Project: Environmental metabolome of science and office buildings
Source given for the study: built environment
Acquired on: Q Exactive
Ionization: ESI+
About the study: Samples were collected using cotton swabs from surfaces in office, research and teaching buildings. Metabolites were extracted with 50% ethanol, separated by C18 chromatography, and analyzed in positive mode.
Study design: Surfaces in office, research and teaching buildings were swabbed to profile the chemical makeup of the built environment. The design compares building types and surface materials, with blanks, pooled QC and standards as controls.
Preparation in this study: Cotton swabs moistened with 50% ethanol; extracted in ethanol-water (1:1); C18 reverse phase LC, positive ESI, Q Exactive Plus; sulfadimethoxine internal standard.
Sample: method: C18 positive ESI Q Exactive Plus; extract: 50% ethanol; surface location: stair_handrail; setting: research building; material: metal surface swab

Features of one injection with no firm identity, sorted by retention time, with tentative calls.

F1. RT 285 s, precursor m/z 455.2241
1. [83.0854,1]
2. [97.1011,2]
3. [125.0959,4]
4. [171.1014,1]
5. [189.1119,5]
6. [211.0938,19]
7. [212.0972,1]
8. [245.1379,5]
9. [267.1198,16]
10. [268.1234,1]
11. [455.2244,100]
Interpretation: Main product ions: 267.1198 C12H20NaO5+, 245.1379 C12H21O5+, 211.0938 C9H16NaO4+, 189.1119 C9H17O4+, 125.0959 C8H13O+, 97.1011 C7H13+. Ion formula probably C21H36NaO9+.

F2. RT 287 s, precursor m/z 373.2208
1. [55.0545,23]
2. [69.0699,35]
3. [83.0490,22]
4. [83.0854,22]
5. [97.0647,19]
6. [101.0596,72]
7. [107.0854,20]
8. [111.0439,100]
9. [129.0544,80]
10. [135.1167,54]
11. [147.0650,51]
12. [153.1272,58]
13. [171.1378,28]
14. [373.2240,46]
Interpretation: Ion formula probably C19H33O7+. This scan alone may not settle the call. (p = 0.69)

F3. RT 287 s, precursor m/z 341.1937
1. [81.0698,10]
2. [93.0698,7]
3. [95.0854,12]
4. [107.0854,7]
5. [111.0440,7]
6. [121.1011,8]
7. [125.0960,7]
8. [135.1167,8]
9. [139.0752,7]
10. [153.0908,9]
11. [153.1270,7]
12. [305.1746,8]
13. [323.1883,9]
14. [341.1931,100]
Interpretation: Small ions: 135.1167 C10H15+, 121.1011 C9H13+, 95.0854 C7H11+, 93.0698 C7H9+, 81.0698 C6H9+.

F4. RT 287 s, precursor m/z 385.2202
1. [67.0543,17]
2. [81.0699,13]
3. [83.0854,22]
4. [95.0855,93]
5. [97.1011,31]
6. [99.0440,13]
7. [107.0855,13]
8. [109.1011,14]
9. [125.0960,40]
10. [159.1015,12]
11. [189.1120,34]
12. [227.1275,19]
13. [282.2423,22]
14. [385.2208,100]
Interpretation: Ion formula probably C20H33O7+. This ion alone may not settle the call. (p = 0.71)

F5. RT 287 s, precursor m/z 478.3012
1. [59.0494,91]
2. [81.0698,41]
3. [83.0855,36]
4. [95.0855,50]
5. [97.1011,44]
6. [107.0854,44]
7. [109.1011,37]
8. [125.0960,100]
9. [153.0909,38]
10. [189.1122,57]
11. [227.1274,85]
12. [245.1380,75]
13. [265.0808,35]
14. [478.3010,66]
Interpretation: Ion formula probably C23H44NO9+. This scan alone may not settle the call. (p = 0.62)

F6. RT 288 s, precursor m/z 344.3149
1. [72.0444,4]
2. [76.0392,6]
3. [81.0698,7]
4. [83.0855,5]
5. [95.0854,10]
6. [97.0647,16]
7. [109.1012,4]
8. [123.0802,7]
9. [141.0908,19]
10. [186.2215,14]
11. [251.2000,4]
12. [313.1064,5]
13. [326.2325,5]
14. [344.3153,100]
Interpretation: Peaks explained: 141.0908 C8H13O2+, 97.0647 C6H9O+. Ion formula probably C20H42NO3+. (p = 0.56)

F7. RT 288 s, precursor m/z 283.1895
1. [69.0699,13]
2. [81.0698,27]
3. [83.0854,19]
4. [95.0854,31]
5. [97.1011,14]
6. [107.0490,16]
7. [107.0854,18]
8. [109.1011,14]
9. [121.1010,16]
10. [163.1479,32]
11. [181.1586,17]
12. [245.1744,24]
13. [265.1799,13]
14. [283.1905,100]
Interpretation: Precursor loses H2O to 265.1799. Small ions: 163.1479 C12H19+, 107.0854 C8H11+, 95.0854 C7H11+, 83.0854 C6H11+, 81.0698 C6H9+.

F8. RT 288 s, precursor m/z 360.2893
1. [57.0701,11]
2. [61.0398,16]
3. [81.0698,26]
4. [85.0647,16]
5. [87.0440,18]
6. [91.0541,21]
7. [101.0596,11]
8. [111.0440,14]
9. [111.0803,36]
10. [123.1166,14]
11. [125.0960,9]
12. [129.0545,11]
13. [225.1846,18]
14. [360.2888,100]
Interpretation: Ion formula probably C23H38NO2+. (p = 0.56)

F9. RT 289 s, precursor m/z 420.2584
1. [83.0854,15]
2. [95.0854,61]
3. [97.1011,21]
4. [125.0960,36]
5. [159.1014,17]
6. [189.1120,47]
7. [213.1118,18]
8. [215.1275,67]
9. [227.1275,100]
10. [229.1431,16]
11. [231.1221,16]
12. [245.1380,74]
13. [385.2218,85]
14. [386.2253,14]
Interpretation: Precursor loses H2O + NH3 to 385.2218. Ion formula probably C20H38NO8+.

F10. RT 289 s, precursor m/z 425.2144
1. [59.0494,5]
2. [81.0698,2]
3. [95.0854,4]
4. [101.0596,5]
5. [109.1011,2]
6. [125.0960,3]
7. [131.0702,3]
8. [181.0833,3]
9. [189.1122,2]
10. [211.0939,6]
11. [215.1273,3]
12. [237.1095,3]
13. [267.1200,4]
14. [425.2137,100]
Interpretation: Fragments: 267.1200 C12H20NaO5+, 211.0939 C9H16NaO4+, 101.0596 C5H9O2+, 59.0494 C3H7O+. C20H34NaO8+; most likely C20H34O8 as [M+Na]+. No structure assigned. (p = 0.87)

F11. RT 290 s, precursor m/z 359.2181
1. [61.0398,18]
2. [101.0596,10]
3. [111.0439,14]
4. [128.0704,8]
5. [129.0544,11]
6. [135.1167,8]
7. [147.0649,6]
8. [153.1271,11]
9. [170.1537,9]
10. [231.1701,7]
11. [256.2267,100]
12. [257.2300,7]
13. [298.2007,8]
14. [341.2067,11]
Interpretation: Precursor loses H2O to 341.2067. Ranked ion formulas (unconfirmed): C17H31N2O6+, score 0.65. If right, neutral C17H30N2O6, [M+H]+. Assuming C17H31N2O6+: peaks explained: 341.2067 C17H29N2O5+, 256.2267 C15H30NO2+, 111.0439 C6H7O2+.

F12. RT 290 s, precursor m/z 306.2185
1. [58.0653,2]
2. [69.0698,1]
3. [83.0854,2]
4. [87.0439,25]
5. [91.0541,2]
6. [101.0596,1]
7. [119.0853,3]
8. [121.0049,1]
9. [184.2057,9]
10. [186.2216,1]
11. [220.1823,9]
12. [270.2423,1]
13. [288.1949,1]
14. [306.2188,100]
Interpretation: Small ions: 119.0853 C9H11+, 91.0541 C7H7+, 87.0439 C4H7O2+, 83.0854 C6H11+, 58.0653 C3H8N+.

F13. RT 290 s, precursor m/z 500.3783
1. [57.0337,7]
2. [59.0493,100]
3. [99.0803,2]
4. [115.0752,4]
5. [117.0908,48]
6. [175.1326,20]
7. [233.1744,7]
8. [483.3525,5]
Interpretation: [M+NH4]+ of C24H50O9, probably PPG (8), CC(O)COC(C)COC(C)COC(C)COC(C)COC(C)COC(C)COC(C)CO. (p = 0.72).
Structure candidates for C24H50O9 [M+NH4]+, most likely first: 72% PPG (8), CC(O)COC(C)COC(C)COC(C)COC(C)COC(C)COC(C)COC(C)CO; 6% CC(O)COC(C)COC(C)COC(C)COCC(C)OCC(C)OCC(C)OCC(C)O; 22% not listed

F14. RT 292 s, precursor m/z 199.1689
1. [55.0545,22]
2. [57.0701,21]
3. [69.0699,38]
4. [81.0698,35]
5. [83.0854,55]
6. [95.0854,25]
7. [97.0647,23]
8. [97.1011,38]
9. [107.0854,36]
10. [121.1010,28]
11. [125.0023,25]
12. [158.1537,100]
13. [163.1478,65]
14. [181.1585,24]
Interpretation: Precursor loses H2O to 181.1585, 2 H2O to 163.1478. Composition C12H23O2+; not identified further. (p = 1.00)

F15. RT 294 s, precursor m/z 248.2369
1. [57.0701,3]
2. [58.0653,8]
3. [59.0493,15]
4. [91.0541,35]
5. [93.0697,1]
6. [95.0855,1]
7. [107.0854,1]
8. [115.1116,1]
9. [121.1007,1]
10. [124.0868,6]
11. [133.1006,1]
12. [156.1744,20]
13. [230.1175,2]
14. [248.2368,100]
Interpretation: [M]+ of C17H30N, probably Benzyl-dimethyl-octylammonium, CCCCCCCC[N+](C)(C)Cc1ccccc1. (p = 0.77).
Structure candidates for C17H30N [M]+, most likely first: 77% Benzyl-dimethyl-octylammonium, CCCCCCCC[N+](C)(C)Cc1ccccc1; 23% not listed

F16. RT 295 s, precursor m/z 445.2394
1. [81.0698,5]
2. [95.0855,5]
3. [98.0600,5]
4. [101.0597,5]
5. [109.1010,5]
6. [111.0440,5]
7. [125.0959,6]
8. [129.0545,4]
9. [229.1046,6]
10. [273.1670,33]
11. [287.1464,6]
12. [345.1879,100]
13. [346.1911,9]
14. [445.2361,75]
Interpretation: Small ions: 125.0959 C8H13O+, 101.0597 C5H9O2+, 95.0855 C7H11+, 81.0698 C6H9+. Ranked ion formulas (unconfirmed): C26H37O4S+, score 0.73; C20H38NaO9+, score 0.12.

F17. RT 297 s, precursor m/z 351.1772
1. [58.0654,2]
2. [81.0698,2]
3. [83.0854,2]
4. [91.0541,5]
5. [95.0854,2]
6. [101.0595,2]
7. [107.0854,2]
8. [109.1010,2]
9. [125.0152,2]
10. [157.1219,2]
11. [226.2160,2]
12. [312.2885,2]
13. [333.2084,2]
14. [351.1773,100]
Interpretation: C17H28NaO6+; most likely C17H28O6 as [M+Na]+. No structure assigned. This ion alone may not settle the call. (p = 0.72)

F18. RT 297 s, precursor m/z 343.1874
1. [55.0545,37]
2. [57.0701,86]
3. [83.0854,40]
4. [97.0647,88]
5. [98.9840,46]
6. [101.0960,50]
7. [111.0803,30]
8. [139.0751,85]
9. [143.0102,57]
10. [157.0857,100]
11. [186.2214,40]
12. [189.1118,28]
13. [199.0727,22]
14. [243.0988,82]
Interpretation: Assigned ions: 157.0857 C8H13O3+, 97.0647 C6H9O+, 57.0701 C4H9+. C14H32O7P+; most likely C14H31O7P as [M+H]+. No structure assigned. (p = 0.84).
Structure candidates for C14H31O7P [M+H]+, most likely first: 38% bis(2-butoxyethyl) 2-hydroxyethyl phosphate, CCCCOCCOP(=O)(OCCO)OCCOCCCC; 35% 2-butoxyethyl bis(2-ethoxyethyl) phosphate, CCCCOCCOP(=O)(OCCOCC)OCCOCC; 27% not listed

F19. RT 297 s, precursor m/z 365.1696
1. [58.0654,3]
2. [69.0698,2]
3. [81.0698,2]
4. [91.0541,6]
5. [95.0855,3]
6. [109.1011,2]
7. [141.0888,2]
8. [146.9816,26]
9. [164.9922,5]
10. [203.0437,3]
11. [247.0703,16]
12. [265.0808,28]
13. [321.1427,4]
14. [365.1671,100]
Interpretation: Small ions: 95.0855 C7H11+, 91.0541 C7H7+, 81.0698 C6H9+, 69.0698 C5H9+, 58.0654 C3H8N+. Often a marker: 91.0541 (benzyl or tropylium); isomers are possible. Ranked ion formulas (unconfirmed): C14H31NaO7P+, score 0.09.

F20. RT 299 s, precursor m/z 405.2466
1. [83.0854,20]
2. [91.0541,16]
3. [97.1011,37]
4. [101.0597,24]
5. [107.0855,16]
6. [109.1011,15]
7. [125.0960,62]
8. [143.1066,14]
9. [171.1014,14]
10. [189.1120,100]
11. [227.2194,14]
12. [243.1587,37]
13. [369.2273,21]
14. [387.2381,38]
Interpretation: Ranked ion formulas (unconfirmed): C20H37O8+, score 0.89. If right, neutral C20H36O8, [M+H]+. Assuming C20H37O8+: peaks explained: 387.2381 C20H35O7+, 189.1120 C9H17O4+, 125.0960 C8H13O+.

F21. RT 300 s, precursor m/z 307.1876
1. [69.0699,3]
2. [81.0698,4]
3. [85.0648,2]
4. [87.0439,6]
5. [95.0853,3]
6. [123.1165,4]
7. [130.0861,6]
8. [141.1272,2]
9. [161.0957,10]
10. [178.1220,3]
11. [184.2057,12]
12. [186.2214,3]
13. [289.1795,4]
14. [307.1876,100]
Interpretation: Composition C16H28NaO4+; not identified further. This ion alone may not settle the call. (p = 0.97)

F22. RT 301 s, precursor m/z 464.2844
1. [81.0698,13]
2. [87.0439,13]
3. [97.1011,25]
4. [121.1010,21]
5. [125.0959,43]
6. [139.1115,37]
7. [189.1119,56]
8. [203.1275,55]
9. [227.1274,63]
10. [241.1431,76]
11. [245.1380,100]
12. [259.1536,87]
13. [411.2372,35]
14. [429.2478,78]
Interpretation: Precursor loses H2O + NH3 to 429.2478. Fragments: 429.2478 C22H37O8+, 259.1536 C13H23O5+, 245.1380 C12H21O5+. Ion formula probably C22H42NO9+.

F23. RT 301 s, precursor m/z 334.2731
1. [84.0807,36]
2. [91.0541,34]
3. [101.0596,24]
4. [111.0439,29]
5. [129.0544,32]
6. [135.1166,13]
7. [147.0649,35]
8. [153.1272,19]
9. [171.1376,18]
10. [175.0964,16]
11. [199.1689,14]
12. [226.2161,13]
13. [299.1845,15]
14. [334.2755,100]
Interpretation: Fragments: 111.0439 C6H7O2+, 101.0596 C5H9O2+, 91.0541 C7H7+, 84.0807 C5H10N+. Ion formula probably C21H36NO2+. (p = 0.86).
Structure candidates for C21H32O2 [M+NH4]+, most likely first: 10% pregnenolone, CC(=O)C1CCC2C3CC=C4CC(O)CCC4(C)C3CCC12C; 4% 20-hydroxypregn-4-en-3-one, CC(O)C1CCC2C3CCC4=CC(=O)CCC4(C)C3CCC12C; 86% not listed

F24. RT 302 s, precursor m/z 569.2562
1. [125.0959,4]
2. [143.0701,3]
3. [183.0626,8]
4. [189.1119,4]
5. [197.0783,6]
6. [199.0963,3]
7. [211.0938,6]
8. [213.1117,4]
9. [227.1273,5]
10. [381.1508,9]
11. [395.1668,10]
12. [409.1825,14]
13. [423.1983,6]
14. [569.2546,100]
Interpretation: Precursor loses C6H10O4 to 423.1983. C26H42NaO12+; most likely C26H42O12 as [M+Na]+. No structure assigned. This scan alone may not settle the call. (p = 0.73)

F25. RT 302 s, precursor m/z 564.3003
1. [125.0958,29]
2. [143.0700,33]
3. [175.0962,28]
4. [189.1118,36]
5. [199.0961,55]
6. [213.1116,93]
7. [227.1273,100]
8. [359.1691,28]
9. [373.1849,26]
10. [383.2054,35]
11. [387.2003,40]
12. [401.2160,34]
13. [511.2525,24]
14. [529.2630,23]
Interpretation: Precursor loses H2O + NH3 to 529.2630. C26H46NO12+; most likely C26H42O12 as [M+NH4]+. No structure assigned. (p = 0.79)

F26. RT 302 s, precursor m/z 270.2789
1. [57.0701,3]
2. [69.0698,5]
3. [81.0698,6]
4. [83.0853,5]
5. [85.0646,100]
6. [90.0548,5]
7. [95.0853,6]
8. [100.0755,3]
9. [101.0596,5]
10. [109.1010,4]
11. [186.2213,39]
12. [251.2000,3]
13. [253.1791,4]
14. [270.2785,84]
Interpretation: Assigned ions: 186.2213 C12H28N+, 85.0646 C5H9O+. Ion formula probably C17H36NO+. May be an in-source fragment. (p = 0.82)

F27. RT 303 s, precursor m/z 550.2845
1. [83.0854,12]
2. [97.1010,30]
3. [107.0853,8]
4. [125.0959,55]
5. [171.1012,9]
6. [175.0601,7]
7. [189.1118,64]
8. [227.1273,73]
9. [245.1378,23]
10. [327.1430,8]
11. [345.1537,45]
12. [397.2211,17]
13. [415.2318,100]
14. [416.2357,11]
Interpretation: Ion formula probably C25H44NO12+. This spectrum alone may not be enough to confirm it. (p = 0.52)

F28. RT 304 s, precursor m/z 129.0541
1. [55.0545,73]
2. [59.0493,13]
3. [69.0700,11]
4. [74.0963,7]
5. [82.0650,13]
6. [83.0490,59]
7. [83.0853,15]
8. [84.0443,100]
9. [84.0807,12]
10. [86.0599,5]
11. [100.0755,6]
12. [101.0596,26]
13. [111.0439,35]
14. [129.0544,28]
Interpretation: Precursor loses H2O to 111.0439, CO to 101.0596, CH2O2 to 83.0490, C2H2O3 to 55.0545. Small ions: 111.0439 C6H7O2+, 101.0596 C5H9O2+, 84.0443 C4H6NO+, 83.0490 C5H7O+, 55.0545 C4H7+. Often a marker: 84.0443 (glutamate or glutamine fragment); isomers are possible.

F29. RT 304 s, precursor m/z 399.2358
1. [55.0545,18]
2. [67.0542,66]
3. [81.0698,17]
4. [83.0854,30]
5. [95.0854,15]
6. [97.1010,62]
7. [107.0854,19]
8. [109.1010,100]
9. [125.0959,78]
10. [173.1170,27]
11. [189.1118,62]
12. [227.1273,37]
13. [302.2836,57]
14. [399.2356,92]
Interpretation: C21H35O7+; most likely C21H34O7 as [M+H]+. No structure assigned. This scan alone may not settle the call. (p = 0.77)
